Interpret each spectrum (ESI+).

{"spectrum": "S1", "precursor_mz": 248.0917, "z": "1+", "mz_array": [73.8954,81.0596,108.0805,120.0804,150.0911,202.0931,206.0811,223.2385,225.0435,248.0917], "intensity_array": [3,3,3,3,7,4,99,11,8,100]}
Ion formula probably C13H14NO4+. Elutes at 2.8 min.
Assigned peaks: 248.0917 = C13H14NO4+ (precursor); 206.0811 = C11H12NO3+ (C2H2O lost); 150.0911 = C9H12NO+ (C4H2O3 lost)

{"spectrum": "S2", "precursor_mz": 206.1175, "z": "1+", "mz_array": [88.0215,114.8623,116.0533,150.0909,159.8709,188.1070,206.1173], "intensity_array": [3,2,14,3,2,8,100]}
Composition C12H16NO2+; not identified further. This scan alone may not settle the call. Elutes at 2.6 min.

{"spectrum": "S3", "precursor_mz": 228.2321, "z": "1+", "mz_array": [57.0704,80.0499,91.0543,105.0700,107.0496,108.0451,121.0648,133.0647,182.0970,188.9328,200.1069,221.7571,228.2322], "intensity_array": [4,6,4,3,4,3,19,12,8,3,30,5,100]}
Composition C14H30NO+; not identified further. This scan alone may not settle the call. Elutes at 2.8 min.

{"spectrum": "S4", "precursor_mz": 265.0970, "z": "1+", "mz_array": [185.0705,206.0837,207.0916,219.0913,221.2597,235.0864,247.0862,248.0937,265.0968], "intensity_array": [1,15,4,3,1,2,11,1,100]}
Likely Perlolyrine, OCc1ccc(-c2nccc3c2[nH]c2ccccc23)o1 (C16H12N2O2, [M+H]+). Elutes at 2.5 min.
Assigned peaks: 265.0968 = C16H13N2O2+ (precursor); 247.0862 = C16H11N2O+ (H2O lost); 235.0864 = C15H11N2O+ (CH2O lost); 219.0913 = C15H11N2+ (CH2O2 lost); 207.0916 = C14H11N2+ (C2H2O2 lost); 206.0837 = C14H10N2+•; 185.0705 = C11H9N2O+ (C5H4O lost)
Candidates for C16H12N2O2 [M+H]+, with the chance of each: Perlolyrine, OCc1ccc(-c2nccc3c2[nH]c2ccccc23)o1, p=73%; not listed, p=27%

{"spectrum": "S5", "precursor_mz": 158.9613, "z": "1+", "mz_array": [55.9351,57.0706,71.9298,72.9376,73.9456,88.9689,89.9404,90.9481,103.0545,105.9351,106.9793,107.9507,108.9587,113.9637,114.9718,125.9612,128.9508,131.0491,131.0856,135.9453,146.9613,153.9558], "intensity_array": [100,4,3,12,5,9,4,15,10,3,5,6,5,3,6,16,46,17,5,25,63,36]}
Reads as inorganic or metal-containing ion. Elutes at 2.8 min.

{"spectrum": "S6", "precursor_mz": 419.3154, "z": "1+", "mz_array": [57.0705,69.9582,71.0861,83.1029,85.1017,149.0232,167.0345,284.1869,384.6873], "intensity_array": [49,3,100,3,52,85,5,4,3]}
C26H43O4+; most likely C26H42O4 as [M+H]+. No structure assigned. Elutes at 2.5 min.
Assigned peaks: 167.0345 = C8H7O4+; 149.0232 = C8H5O3+; 85.1017 = C6H13+; 71.0861 = C5H11+; 57.0705 = C4H9+
Candidates for C26H42O4 [M+H]+, with the chance of each: Diisononyl phthalate, CC(C)CCCCCCOC(=O)c1ccccc1C(=O)OCCCCCCC(C)C, p=30%; Bis(3,5,5-trimethylhexyl) phthalate, CC(CCOC(=O)c1ccccc1C(=O)OCCC(C)CC(C)(C)C)CC(C)(C)C, p=5%; bis(2,4-dimethylheptyl) benzene-1,2-dicarboxylate, CCCC(C)CC(C)COC(=O)c1ccccc1C(=O)OCC(C)CC(C)CCC, p=3%; not listed, p=62%

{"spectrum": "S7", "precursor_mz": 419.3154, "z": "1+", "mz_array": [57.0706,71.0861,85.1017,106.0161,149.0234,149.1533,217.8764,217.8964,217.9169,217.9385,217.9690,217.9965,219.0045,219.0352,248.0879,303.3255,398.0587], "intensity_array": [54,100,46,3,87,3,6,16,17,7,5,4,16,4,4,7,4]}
C26H43O4+; most likely C26H42O4 as [M+H]+. No structure assigned. This scan alone may not settle the call. Elutes at 3.2 min.
Assigned peaks: 149.0234 = C8H5O3+; 85.1017 = C6H13+; 71.0861 = C5H11+; 57.0706 = C4H9+
Candidates for C26H42O4 [M+H]+, with the chance of each: Diisononyl phthalate, CC(C)CCCCCCOC(=O)c1ccccc1C(=O)OCCCCCCC(C)C, p=30%; Bis(3,5,5-trimethylhexyl) phthalate, CC(CCOC(=O)c1ccccc1C(=O)OCCC(C)CC(C)(C)C)CC(C)(C)C, p=8%; Maxacalcitol, C=C1C(=CC=C2CCCC3(C)C2CCC3C(C)OCCC(C)(C)O)CC(O)CC1O, p=5%; bis(2,4-dimethylheptyl) benzene-1,2-dicarboxylate, CCCC(C)CC(C)COC(=O)c1ccccc1C(=O)OCC(C)CC(C)CCC, p=3%; CC(C)CCCCCCCOC(=O)c1ccccc1C(=O)OCCCCCC(C)C, p=3%; not listed, p=51%

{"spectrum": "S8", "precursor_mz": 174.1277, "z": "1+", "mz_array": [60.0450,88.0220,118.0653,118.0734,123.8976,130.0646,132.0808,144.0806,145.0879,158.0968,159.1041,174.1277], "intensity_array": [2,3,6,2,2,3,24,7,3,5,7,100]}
Likely 2,2,4-Trimethyl-1,2-dihydroquinoline, CC1=CC(C)(C)Nc2ccccc21 (C12H15N, [M+H]+). Likely class: Quinolines and derivatives. Elutes at 2.5 min.
Assigned peaks: 174.1277 = C12H16N+ (precursor); 159.1041 = C11H13N+•; 158.0968 = C11H12N+ (CH4 lost); 145.0879 = C10H11N+•; 144.0806 = C10H10N+ (C2H6 lost); 132.0808 = C9H10N+ (C3H6 lost); 130.0646 = C9H8N+ (C3H8 lost); 118.0653 = C8H8N+ (C4H8 lost)
Candidates for C12H15N [M+H]+, with the chance of each: 2,2,4-Trimethyl-1,2-dihydroquinoline, CC1=CC(C)(C)Nc2ccccc21, p=85%; not listed, p=15%

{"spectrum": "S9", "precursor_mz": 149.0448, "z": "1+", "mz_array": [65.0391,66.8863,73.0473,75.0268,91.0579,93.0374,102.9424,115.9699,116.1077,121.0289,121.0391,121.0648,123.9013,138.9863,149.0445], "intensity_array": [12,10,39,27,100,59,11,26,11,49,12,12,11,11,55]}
Unknown. Elutes at 2.5 min.

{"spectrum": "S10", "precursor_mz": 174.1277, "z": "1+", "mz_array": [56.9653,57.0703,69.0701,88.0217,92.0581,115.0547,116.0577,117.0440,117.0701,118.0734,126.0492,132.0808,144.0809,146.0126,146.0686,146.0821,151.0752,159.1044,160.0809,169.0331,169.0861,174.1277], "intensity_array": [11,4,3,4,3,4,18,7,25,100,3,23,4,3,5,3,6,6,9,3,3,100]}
C12H16N+; most likely C12H15N as [M+H]+. No structure assigned. Elutes at 3.0 min.

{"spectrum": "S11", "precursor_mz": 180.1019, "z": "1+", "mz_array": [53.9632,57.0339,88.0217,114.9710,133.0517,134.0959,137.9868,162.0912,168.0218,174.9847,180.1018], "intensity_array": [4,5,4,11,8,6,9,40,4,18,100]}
C10H14NO2+; most likely C10H13NO2 as [M+H]+. No structure assigned. This scan alone may not settle the call. Elutes at 2.7 min.
Assigned peaks: 180.1018 = C10H14NO2+ (precursor); 162.0912 = C10H12NO+ (H2O lost); 134.0959 = C9H12N+ (CH2O2 lost); 133.0517 = C8H7NO+•; 57.0339 = C3H5O+ (C7H9NO lost)

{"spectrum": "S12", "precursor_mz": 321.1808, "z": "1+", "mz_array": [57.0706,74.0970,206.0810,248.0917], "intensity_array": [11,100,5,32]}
C17H25N2O4+; most likely C17H24N2O4 as [M+H]+. No structure assigned. Elutes at 3.1 min.
Assigned peaks: 248.0917 = C13H14NO4+ (C4H11N lost); 206.0810 = C11H12NO3+ (C6H13NO lost); 74.0970 = C4H12N+; 57.0706 = C4H9+

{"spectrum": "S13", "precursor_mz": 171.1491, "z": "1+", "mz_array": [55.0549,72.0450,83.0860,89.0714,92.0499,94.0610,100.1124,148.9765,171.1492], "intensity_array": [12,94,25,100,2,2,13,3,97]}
C9H19N2O+; most likely C9H18N2O as [M+H]+. No structure assigned. Elutes at 2.9 min.
Assigned peaks: 171.1492 = C9H19N2O+ (precursor); 100.1124 = C6H14N+ (C3H5NO lost); 89.0714 = C3H9N2O+ (C6H10 lost); 83.0860 = C6H11+ (C3H8N2O lost); 72.0450 = C3H6NO+ (C6H13N lost); 55.0549 = C4H7+ (C5H12N2O lost)
Candidates for C9H18N2O [M+H]+, with the chance of each: 3-Cyclohexyl-1,1-dimethylurea, CN(C)C(=O)NC1CCCCC1, p=28%; not listed, p=72%

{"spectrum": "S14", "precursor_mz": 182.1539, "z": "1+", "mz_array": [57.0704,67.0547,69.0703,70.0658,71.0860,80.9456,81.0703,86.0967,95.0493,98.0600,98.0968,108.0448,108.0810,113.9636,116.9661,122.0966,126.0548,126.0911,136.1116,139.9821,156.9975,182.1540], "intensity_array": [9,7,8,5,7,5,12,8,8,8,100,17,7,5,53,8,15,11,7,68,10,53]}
Composition C11H20NO+; not identified further. Possibly formed in the source. Elutes at 3.0 min.

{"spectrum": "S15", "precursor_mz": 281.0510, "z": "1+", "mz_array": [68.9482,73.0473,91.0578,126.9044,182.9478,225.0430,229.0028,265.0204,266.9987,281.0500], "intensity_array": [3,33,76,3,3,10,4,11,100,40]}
Reads as siloxane background ion. Elutes at 3.2 min.

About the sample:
The study covers: Botrytis cinerea, Bacillus subtilis
Mass spectrometer: Q Exactive HF
Preparation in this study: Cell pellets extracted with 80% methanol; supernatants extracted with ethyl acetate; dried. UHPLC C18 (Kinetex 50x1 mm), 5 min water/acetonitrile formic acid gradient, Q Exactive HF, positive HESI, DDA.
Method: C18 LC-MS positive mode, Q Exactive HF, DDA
Dataset: Botrytis-Bacillus - Interaction
MassIVE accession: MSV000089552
